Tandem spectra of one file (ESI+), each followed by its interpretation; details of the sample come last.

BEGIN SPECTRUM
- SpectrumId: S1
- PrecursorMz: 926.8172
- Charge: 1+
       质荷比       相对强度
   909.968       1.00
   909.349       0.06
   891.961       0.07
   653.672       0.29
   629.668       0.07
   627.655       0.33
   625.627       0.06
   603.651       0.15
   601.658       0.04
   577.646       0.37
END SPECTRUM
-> Tentative composition C59H108NO6+. This scan alone may not settle the call. RT 1675 s.

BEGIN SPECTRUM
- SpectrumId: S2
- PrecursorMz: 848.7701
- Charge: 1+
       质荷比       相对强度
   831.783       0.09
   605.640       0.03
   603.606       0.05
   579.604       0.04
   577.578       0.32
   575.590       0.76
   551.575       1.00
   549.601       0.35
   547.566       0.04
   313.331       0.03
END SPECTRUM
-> The ion is C53H102NO6+. Likely class: Glycerolipids. This scan alone may not settle the call. Estimated probability 0.98. RT 1675 s.
Peak assignments: m/z 551.575 C37H75O2+; m/z 603.606 C41H79O2+

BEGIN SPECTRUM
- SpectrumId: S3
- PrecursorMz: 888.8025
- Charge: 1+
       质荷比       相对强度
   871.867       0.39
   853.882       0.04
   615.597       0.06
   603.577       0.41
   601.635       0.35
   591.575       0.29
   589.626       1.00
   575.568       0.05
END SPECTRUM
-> Tentative composition C56H106NO6+. RT 1674 s.
Peak assignments: m/z 589.626 C41H81O+; m/z 591.575 C39H75O3+

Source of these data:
Sample origin: Homo sapiens
Instrument: LTQ Velos ETD
This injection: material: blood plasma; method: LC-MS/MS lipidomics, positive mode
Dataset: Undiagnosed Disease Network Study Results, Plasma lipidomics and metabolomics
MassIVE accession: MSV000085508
